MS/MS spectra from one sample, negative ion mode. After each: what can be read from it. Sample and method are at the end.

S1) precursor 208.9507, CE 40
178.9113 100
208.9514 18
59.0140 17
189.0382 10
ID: Reads as inorganic or metal-containing ion. A better scan would help confirm this. Confidence 0.78. The spectrum may be mixed. Retention time: 10.3 min.

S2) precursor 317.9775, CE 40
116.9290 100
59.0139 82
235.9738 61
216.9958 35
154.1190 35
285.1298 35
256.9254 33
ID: Likely salt cluster ion: C6H11NO8PNaK-. Confidence 0.83. Retention time: 10.3 min.

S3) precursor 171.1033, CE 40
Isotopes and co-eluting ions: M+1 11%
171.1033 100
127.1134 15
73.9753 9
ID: Composition C9H15O3-; not identified further. A better scan would help confirm this. Confidence 0.97. Retention time: 10.3 min.
Assigned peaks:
127.1134 = C8H15O- (CO2 lost)
171.1033 = C9H15O3- (precursor)

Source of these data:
Sample origin: Mus musculus
Acquired on: Thermo Q Exactive HF hybrid Orbitrap
Run details: genotype: Shank3b knockout; material: anterior cingulate cortex; sample source: Anterior Cingulate Cortex; treatment: KO; chromatography: Reversed phase; Thermo Hypersil GOLD aQ (100 x 2.1mm,1.9um)
Study: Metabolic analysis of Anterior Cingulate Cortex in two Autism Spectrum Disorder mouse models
